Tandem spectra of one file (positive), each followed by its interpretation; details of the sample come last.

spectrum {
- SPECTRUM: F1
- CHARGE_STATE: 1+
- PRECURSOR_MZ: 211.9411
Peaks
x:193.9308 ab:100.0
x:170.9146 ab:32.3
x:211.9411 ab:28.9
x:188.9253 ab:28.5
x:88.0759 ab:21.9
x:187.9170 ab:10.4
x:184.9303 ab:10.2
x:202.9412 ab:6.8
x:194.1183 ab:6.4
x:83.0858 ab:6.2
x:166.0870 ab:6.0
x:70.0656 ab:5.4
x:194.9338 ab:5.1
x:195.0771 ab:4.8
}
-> Likely inorganic or metal-containing ion. Observed at 104 s.

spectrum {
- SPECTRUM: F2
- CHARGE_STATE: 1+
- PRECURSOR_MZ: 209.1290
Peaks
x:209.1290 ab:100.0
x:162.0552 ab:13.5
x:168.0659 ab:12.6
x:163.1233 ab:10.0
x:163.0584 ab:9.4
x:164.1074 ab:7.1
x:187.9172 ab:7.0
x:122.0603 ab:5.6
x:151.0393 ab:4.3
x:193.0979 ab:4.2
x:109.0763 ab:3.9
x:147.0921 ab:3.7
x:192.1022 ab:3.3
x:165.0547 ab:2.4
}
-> Ion formula probably C11H17N2O2+. Observed at 113 s.

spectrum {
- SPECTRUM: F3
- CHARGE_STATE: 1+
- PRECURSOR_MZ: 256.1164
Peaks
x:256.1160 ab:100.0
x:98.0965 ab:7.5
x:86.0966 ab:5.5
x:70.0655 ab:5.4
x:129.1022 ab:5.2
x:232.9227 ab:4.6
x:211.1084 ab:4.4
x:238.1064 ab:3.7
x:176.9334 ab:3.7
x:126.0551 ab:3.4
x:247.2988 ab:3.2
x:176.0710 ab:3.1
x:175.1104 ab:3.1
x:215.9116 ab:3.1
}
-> Composition C10H19NNaO5+; not identified further. This ion alone may not settle the call. Observed at 108 s.

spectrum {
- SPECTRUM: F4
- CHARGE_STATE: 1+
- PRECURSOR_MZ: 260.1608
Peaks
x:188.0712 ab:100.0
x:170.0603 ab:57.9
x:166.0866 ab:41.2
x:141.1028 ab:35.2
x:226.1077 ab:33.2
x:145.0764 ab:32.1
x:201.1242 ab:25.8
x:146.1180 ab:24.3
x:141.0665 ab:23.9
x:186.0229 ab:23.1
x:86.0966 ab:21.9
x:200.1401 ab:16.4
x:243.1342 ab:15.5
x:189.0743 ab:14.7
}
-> Ion formula probably C11H22N3O4+. Observed at 111 s.
Peaks:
86.0966 = C5H12N+ loss of C6H10N2O4
141.0665 = C6H9N2O2+ loss of C5H13NO2
141.1028 = C7H13N2O+ loss of C4H9NO3
145.0764 = C9H9N2+ loss of C2H13NO4
146.1180 = C7H16NO2+ loss of C4H6N2O2
166.0866 = C9H12NO2+ loss of C2H10N2O2
200.1401 = C9H18N3O2+ loss of C2H4O2
201.1242 = C9H17N2O3+ loss of C2H5NO
243.1342 = C11H19N2O4+ loss of NH3

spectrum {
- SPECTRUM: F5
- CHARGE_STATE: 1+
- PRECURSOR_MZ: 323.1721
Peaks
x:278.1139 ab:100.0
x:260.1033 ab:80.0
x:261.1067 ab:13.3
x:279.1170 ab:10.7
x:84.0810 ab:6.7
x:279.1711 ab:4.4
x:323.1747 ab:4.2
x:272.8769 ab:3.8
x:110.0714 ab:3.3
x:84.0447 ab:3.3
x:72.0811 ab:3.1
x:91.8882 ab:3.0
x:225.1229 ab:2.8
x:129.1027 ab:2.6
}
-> Losses from the precursor: C2H7N to 278.1139. By mass alone: 84.0810 C5H10N+. Candidate ion formulas, none certain: C15H23N4O4+ 0.26. Observed at 109 s.

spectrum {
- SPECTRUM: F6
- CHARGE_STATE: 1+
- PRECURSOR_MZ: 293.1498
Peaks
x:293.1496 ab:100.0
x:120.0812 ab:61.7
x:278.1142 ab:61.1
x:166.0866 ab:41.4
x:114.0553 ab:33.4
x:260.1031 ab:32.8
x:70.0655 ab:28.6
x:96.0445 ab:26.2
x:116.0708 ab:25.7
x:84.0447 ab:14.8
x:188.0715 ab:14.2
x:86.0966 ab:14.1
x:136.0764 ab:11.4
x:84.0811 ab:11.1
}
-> Ion formula probably C15H21N2O4+. A better scan would help confirm this. Observed at 106 s.
Peaks:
70.0655 = C4H8N+
84.0447 = C4H6NO+
84.0811 = C5H10N+
86.0966 = C5H12N+
96.0445 = C5H6NO+ loss of C10H15NO3
114.0553 = C5H8NO2+ loss of C10H13NO2
116.0708 = C5H10NO2+ loss of C10H11NO2
120.0812 = C8H10N+ loss of C7H11NO4
136.0764 = C8H10NO+ loss of C7H11NO3
166.0866 = C9H12NO2+ loss of C6H9NO2
188.0715 = C11H10NO2+ loss of C4H11NO2
293.1496 = C15H21N2O4+ (precursor)

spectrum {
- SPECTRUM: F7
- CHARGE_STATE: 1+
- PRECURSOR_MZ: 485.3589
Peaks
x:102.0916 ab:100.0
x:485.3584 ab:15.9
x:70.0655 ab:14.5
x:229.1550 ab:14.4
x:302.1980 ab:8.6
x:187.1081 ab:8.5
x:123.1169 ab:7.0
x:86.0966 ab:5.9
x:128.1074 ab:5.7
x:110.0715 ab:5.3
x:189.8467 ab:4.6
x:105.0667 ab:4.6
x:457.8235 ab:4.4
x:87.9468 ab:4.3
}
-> Likely formula C26H48N2O6 ([M+H]+, ion C26H49N2O6+). Observed at 111 s.
Candidates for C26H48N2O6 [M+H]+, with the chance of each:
CC1(C)CC(OC(=O)CCC(=O)OC2CC(C)(C)N(CCO)C(C)(C)C2)CC(C)(C)N1CCO (0.45)
CC1(C)CC(C(CC(=O)O)(C(=O)O)C2CC(C)(C)N(CCO)C(C)(C)C2)CC(C)(C)N1CCO (0.09)
CCON1C(C)(C)CC(OC(=O)CCC(=O)OC2CC(C)(C)N(OCC)C(C)(C)C2)CC1(C)C (0.09)
CON1C(C)(C)CC(OC(=O)CCCCC(=O)OC2CC(C)(C)N(OC)C(C)(C)C2)CC1(C)C (0.06)
CC(O)N1C(C)(C)CC(OC(=O)CCC(=O)OC2CC(C)(C)N(C(C)O)C(C)(C)C2)CC1(C)C (0.04)
other (0.27)
Peaks:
70.0655 = C4H8N+
86.0966 = C5H12N+
102.0916 = C5H12NO+
105.0667 = C3H9N2O2+
123.1169 = C9H15+
128.1074 = C7H14NO+
187.1081 = C8H15N2O3+
229.1550 = C11H21N2O3+
302.1980 = C15H28NO5+ loss of C11H21NO
485.3584 = C26H49N2O6+ (precursor)

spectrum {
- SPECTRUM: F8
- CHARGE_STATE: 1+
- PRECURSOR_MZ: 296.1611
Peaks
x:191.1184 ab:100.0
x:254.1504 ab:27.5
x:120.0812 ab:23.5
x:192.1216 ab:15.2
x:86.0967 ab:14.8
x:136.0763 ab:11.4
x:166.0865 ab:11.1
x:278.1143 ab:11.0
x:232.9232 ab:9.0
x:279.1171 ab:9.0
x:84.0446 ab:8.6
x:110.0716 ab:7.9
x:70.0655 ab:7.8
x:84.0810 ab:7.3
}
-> Likely formula C14H18N2O4 ([M+NH4]+, ion C14H22N3O4+). Observed at 106 s.
Candidates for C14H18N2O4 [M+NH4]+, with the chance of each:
2-(2-acetamidopropanoylamino)-3-phenylpropanoic acid, CC(=O)NC(C)C(=O)NC(Cc1ccccc1)C(=O)O (0.10)
other (0.90)
Peaks:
70.0655 = C4H8N+
84.0446 = C4H6NO+
84.0810 = C5H10N+
86.0967 = C5H12N+
110.0716 = C5H8N3+ loss of C9H14O4
120.0812 = C8H10N+ loss of C6H12N2O4
136.0763 = C8H10NO+ loss of C6H12N2O3
166.0865 = C9H12NO2+ loss of C5H10N2O2
191.1184 = C11H15N2O+ loss of C3H7NO3
254.1504 = C12H20N3O3+ loss of C2H2O

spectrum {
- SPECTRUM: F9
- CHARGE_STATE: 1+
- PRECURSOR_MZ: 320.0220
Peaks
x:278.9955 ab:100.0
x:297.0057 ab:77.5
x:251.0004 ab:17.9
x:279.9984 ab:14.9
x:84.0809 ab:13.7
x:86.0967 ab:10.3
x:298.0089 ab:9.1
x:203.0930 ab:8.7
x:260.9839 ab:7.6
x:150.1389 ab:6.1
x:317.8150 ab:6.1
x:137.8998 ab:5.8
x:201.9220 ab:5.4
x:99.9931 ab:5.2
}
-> By mass alone: 86.0967 C5H12N+, 84.0809 C5H10N+. Observed at 104 s.

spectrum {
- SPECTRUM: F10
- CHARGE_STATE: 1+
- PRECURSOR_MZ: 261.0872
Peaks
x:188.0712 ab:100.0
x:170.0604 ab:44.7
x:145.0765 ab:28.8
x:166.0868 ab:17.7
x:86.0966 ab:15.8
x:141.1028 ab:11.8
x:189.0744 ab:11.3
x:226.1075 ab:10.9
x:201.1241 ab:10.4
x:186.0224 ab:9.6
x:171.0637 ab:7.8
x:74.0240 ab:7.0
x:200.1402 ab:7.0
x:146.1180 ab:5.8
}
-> Likely formula C13H12N2O4 ([M+H]+, ion C13H13N2O4+). A better scan would help confirm this. Observed at 113 s.
Candidates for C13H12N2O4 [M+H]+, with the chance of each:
O=C(O)C1Cc2c([nH]c3ccccc23)C(C(=O)O)N1 (0.13)
O=CC(=O)NC(Cc1c[nH]c2ccccc12)C(=O)O (in silico) (0.08)
other (0.79)
Peaks:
74.0240 = C2H4NO2+ loss of C11H9NO2
145.0765 = C9H9N2+ loss of C4H4O4
170.0604 = C11H8NO+ loss of C2H5NO3
188.0712 = C11H10NO2+ loss of C2H3NO2

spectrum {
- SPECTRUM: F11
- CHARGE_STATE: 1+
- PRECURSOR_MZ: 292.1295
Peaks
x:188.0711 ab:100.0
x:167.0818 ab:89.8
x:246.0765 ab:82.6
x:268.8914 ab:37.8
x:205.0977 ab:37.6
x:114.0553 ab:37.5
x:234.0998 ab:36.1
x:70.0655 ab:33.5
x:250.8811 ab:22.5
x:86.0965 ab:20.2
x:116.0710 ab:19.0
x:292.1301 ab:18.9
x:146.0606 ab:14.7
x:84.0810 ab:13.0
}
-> Likely NC(CO)C(=O)NC(Cc1c[nH]c2ccccc12)C(=O)O or a close isomer (C14H17N3O4, [M+H]+). Likely class: Carboxylic acids and derivatives. Observed at 111 s.
Candidates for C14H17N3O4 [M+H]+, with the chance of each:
NC(CO)C(=O)NC(Cc1c[nH]c2ccccc12)C(=O)O (0.72)
other (0.28)
Peaks:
70.0655 = C4H8N+
84.0810 = C5H10N+
86.0965 = C5H12N+
114.0553 = C5H8NO2+ loss of C9H10N2O2
116.0710 = C5H10NO2+ loss of C9H8N2O2
146.0606 = C9H8NO+ loss of C5H10N2O3
167.0818 = C8H11N2O2+ loss of C6H7NO2
188.0711 = C11H10NO2+ loss of C3H8N2O2
205.0977 = C11H13N2O2+ loss of C3H5NO2
234.0998 = C12H14N2O3+•
246.0765 = C13H12NO4+ loss of CH6N2
292.1301 = C14H18N3O4+ (precursor)

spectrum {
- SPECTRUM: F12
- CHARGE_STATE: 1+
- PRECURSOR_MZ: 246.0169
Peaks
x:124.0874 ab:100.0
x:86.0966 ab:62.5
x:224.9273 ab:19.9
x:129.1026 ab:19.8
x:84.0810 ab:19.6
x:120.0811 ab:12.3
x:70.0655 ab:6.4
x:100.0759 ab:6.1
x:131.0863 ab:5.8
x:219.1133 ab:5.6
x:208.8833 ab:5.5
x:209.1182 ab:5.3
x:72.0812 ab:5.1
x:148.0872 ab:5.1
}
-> By mass alone: 70.0655 C4H8N+. Observed at 119 s.

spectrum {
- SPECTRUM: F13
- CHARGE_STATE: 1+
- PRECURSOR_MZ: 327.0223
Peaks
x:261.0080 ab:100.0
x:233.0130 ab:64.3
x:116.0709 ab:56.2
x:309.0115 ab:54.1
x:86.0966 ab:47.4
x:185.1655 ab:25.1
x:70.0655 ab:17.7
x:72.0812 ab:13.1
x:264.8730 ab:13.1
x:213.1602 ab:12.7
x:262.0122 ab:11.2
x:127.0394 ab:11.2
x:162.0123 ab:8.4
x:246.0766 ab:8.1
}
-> Likely Hirudonucleodisulfide b, CSc1c(C(O)CO)sc2nc3[nH]c(=O)[nH]c(=O)c3nc12 (C11H10N4O4S2, [M+H]+). Observed at 115 s.
Candidates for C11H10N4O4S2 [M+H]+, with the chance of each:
Hirudonucleodisulfide b, CSc1c(C(O)CO)sc2nc3[nH]c(=O)[nH]c(=O)c3nc12 (0.72)
other (0.28)
Peaks:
127.0394 = C6H7O3+ loss of C5H4N4OS2
162.0123 = C7H4N3S+ loss of C4H7NO4S
233.0130 = C9H5N4O2S+ loss of C2H6O2S
309.0115 = C11H9N4O3S2+ loss of H2O

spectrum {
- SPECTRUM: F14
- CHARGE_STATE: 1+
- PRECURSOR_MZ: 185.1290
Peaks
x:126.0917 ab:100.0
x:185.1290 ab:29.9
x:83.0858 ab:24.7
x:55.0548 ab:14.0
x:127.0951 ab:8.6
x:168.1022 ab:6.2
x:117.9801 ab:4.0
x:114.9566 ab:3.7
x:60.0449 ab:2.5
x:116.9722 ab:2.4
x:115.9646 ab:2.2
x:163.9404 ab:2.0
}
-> Likely formula C9H16N2O2 ([M+H]+, ion C9H17N2O2+). Observed at 115 s.
Peaks:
55.0548 = C4H7+ loss of C5H10N2O2
83.0858 = C6H11+ loss of C3H6N2O2
126.0917 = C7H12NO+ loss of C2H5NO
168.1022 = C9H14NO2+ loss of NH3
185.1290 = C9H17N2O2+ (precursor)

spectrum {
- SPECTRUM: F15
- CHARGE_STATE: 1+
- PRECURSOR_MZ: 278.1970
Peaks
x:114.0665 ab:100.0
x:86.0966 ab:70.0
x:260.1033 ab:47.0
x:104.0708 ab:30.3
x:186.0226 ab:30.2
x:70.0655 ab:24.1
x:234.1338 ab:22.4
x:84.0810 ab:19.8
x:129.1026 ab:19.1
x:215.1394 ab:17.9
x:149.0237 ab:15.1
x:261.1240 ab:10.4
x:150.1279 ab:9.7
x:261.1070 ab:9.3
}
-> By mass alone: 129.1026 C6H13N2O+, 114.0665 C4H8N3O+, 104.0708 C4H10NO2+, 86.0966 C5H12N+, 84.0810 C5H10N+, 70.0655 C4H8N+. Observed at 111 s.

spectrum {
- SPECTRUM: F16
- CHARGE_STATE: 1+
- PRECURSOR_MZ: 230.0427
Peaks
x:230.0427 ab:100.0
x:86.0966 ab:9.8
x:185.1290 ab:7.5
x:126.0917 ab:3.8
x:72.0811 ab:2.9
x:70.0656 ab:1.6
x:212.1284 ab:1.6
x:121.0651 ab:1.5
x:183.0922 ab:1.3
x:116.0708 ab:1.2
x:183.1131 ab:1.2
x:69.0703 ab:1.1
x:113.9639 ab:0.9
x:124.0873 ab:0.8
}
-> Ion formula probably C10H9NNaO4+. This ion alone may not settle the call. Observed at 118 s.

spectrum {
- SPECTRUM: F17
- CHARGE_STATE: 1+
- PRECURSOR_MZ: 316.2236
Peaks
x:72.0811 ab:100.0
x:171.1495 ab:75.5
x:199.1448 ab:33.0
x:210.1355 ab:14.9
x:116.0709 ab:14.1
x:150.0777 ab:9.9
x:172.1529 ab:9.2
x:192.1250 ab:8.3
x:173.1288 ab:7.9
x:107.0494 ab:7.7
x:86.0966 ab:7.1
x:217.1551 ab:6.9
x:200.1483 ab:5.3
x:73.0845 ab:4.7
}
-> Likely CC(C)C(N)C(=O)NC(C(=O)NC(C(=O)O)C(C)C)C(C)C or a close isomer (C15H29N3O4, [M+H]+). Observed at 115 s.
Candidates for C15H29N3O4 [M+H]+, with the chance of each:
CC(C)C(N)C(=O)NC(C(=O)NC(C(=O)O)C(C)C)C(C)C (0.70)
other (0.30)
Peaks:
72.0811 = C4H10N+
86.0966 = C5H12N+
107.0494 = C7H7O+
116.0709 = C5H10NO2+
171.1495 = C9H19N2O+ loss of C6H11NO3
173.1288 = C8H17N2O2+ loss of C7H13NO2
199.1448 = C10H19N2O2+ loss of C5H11NO2
217.1551 = C10H21N2O3+ loss of C5H9NO

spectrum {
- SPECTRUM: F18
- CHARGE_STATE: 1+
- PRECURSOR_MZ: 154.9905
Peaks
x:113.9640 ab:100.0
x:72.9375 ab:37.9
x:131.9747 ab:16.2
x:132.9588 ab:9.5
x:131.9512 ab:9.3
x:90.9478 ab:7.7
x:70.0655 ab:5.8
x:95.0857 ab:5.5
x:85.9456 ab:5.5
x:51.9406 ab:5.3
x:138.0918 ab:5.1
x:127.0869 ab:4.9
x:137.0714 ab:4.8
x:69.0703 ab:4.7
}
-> Likely inorganic or metal-containing ion. Observed at 110 s.

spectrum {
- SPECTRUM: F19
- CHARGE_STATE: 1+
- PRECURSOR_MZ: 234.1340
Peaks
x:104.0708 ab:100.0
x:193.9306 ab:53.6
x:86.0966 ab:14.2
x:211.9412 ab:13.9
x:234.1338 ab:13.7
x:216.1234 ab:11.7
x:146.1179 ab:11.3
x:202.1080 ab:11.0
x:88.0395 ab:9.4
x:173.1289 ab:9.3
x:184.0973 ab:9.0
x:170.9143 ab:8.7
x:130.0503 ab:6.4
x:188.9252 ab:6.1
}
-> [M+H]+ of C10H19NO5; best candidate, uncertain: Methyl pantothenate, COC(=O)CCNC(=O)C(O)C(C)(C)CO. Likely class: Carboxylic acids and derivatives. Observed at 108 s.
Candidates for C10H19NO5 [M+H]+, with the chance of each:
Methyl pantothenate, COC(=O)CCNC(=O)C(O)C(C)(C)CO (0.53)
other (0.47)
Peaks:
86.0966 = C5H12N+ loss of C5H8O5
88.0395 = C3H6NO2+ loss of C7H14O3
104.0708 = C4H10NO2+ loss of C6H10O3
130.0503 = C5H8NO3+ loss of C5H12O2
146.1179 = C7H16NO2+ loss of C3H4O3
184.0973 = C9H14NO3+ loss of CH6O2
202.1080 = C9H16NO4+ loss of CH4O
216.1234 = C10H18NO4+ loss of H2O
234.1338 = C10H20NO5+ (precursor)

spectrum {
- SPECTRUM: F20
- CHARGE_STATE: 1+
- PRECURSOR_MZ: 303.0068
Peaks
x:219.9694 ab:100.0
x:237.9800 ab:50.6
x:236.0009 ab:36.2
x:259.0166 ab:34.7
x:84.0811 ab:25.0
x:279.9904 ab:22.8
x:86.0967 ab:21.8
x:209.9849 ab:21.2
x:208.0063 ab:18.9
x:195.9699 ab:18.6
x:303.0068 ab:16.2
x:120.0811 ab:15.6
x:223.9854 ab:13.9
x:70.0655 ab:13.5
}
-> Reads as iron adduct ion (FeC12H11N2O4+). Observed at 118 s.

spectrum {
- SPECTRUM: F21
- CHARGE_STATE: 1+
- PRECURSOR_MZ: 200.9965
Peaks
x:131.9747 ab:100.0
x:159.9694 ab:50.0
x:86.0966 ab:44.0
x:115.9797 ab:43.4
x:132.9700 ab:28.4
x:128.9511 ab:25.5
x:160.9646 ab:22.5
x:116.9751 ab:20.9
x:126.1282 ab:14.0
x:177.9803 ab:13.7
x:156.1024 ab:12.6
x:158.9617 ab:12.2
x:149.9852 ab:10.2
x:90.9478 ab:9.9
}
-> Likely inorganic or metal-containing ion. Observed at 109 s.

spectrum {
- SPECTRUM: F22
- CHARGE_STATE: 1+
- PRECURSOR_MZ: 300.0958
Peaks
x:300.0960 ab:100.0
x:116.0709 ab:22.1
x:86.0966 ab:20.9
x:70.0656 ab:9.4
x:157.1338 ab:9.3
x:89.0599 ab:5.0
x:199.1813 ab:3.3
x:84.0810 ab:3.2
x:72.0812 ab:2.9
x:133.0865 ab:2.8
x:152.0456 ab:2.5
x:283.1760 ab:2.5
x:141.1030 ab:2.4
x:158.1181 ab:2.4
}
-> Likely formula C13H15N3O4 ([M+Na]+, ion C13H15N3NaO4+). This ion alone may not settle the call. Observed at 109 s.
Peaks:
70.0656 = C4H8N+
72.0812 = C4H10N+
84.0810 = C5H10N+
86.0966 = C5H12N+
89.0599 = C4H9O2+
116.0709 = C5H10NO2+ loss of C8H5N2NaO2
141.1030 = C7H13N2O+ loss of C6H2NNaO3
152.0456 = C6H6N3O2+ loss of C7H9NaO2
300.0960 = C13H15N3NaO4+ (precursor)

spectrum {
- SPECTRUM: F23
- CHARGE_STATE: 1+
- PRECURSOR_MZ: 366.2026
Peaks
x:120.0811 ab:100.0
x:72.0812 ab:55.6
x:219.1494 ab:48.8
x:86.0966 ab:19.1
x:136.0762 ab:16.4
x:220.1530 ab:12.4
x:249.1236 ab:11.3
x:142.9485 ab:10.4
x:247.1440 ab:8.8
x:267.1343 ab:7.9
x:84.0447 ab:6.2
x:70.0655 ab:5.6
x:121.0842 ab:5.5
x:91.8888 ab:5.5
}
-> Likely formula C18H27N3O5 ([M+H]+, ion C18H28N3O5+). Likely class: Polypeptides. Observed at 105 s.
Candidates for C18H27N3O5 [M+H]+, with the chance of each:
Val-Phe-Thr, CC(C)C(N)C(=O)NC(Cc1ccccc1)C(=O)NC(C(=O)O)C(C)O (0.30)
Phe-Val-Thr, CC(C)C(NC(=O)C(N)Cc1ccccc1)C(=O)NC(C(=O)O)C(C)O (0.03)
other (0.67)
Peaks:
70.0655 = C4H8N+
72.0812 = C4H10N+
84.0447 = C4H6NO+
86.0966 = C5H12N+
120.0811 = C8H10N+
136.0762 = C8H10NO+
219.1494 = C13H19N2O+ loss of C5H9NO4
247.1440 = C14H19N2O2+ loss of C4H9NO3
249.1236 = C13H17N2O3+ loss of C5H11NO2
267.1343 = C13H19N2O4+ loss of C5H9NO

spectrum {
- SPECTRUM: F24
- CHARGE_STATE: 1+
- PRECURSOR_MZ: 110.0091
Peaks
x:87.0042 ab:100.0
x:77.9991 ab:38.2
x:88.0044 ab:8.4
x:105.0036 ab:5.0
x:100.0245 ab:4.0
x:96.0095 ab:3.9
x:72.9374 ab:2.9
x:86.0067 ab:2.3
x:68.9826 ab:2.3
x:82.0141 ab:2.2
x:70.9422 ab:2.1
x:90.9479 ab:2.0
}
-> Reads as magnesium adduct ion (MgC3H4NO2+). Observed at 107 s.

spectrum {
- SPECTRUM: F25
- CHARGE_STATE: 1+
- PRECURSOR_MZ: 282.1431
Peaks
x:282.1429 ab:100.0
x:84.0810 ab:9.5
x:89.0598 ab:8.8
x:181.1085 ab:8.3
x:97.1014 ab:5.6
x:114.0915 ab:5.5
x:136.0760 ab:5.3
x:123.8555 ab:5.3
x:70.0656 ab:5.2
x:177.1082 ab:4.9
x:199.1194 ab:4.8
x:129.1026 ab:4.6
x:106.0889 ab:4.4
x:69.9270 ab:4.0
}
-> Likely formula C11H21N3O4 ([M+Na]+, ion C11H21N3NaO4+). This ion alone may not settle the call. Observed at 110 s.
Peaks:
70.0656 = C4H8N+
84.0810 = C5H10N+ loss of C6H11N2NaO4
89.0598 = C4H9O2+ loss of C7H12N3NaO2
97.1014 = C7H13+ loss of C4H8N3NaO4
114.0915 = C6H12NO+ loss of C5H9N2NaO3
129.1026 = C6H13N2O+ loss of C5H8NNaO3
136.0760 = C8H10NO+ loss of C3H11N2NaO3
282.1429 = C11H21N3NaO4+ (precursor)

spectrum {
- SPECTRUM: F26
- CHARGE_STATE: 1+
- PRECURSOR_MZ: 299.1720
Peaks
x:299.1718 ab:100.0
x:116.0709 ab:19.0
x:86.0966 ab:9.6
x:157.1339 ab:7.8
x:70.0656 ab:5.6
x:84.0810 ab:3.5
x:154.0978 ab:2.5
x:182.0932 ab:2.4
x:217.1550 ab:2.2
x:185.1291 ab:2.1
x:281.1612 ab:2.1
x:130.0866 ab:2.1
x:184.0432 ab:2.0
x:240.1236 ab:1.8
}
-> Losses from the precursor: H2O to 281.1612. Candidate ion formulas, none certain: C13H23N4O4+ 0.89. Top candidate: [M+H]+ of C13H22N4O4. Assuming C13H23N4O4+: fragment formulas: 281.1612 C13H21N4O3+, 240.1236 C12H18NO4+, 217.1550 C10H21N2O3+, 185.1291 C9H17N2O2+, 182.0932 C8H12N3O2+, 157.1339 C8H17N2O+, 154.0978 C7H12N3O+, 130.0866 C6H12NO2+, 116.0709 C5H10NO2+, 86.0966 C5H12N+, 84.0810 C5H10N+, 70.0656 C4H8N+. Observed at 118 s.

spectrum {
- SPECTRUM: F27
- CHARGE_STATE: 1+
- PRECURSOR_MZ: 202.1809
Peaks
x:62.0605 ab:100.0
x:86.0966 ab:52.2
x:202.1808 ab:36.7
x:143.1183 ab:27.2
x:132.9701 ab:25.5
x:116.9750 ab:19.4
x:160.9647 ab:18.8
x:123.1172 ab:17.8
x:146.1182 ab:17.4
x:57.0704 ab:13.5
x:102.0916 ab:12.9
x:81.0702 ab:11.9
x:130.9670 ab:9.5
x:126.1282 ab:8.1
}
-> Likely formula C11H23NO2 ([M+H]+, ion C11H24NO2+). Observed at 114 s.
Candidates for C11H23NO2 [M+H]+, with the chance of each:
4-Hydroxy-1-(2-hydroxyethyl)-2,2,6,6-tetramethylpiperidine, CC1(C)CC(O)CC(C)(C)N1CCO (0.10)
N-(2-hydroxyethyl)nonanamide, CCCCCCCCC(=O)NCCO (0.06)
other (0.84)
Peaks:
57.0704 = C4H9+ loss of C7H15NO2
62.0605 = C2H8NO+ loss of C9H16O
81.0702 = C6H9+ loss of C5H15NO2
86.0966 = C5H12N+ loss of C6H12O2
102.0916 = C5H12NO+ loss of C6H12O
123.1172 = C9H15+ loss of C2H9NO2
126.1282 = C8H16N+ loss of C3H8O2
146.1182 = C7H16NO2+ loss of C4H8
202.1808 = C11H24NO2+ (precursor)

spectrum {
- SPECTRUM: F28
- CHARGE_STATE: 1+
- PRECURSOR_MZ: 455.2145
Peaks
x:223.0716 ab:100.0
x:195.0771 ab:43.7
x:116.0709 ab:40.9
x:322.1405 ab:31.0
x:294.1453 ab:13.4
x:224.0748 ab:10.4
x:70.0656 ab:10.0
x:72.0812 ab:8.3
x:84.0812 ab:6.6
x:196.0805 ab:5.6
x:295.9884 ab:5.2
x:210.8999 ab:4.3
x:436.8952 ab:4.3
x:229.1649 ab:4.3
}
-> By mass alone: 116.0709 C5H10NO2+, 84.0812 C5H10N+, 72.0812 C4H10N+, 70.0656 C4H8N+. Candidate ion formulas, none certain: C20H31N4O8+ 0.14. Observed at 105 s.

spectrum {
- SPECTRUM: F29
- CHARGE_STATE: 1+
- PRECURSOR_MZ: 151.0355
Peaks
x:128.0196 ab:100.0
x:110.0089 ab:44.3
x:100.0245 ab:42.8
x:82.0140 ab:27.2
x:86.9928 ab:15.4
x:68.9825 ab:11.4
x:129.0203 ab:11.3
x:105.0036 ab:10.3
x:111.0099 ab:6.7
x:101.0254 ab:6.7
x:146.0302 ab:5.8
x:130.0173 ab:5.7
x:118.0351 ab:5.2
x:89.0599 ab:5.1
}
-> Reads as magnesium adduct ion (MgC5H7N2O2+). Observed at 114 s.

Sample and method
Sample origin: Homo sapiens
Instrument: Q Exactive
Study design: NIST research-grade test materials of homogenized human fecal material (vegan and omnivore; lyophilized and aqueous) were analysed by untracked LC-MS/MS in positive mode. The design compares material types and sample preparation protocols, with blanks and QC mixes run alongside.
Treatment: omnivore diet
Material form: aqueous
Method: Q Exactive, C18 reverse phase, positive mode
Material: feces
Extract: methanol-water (1:1)
Study: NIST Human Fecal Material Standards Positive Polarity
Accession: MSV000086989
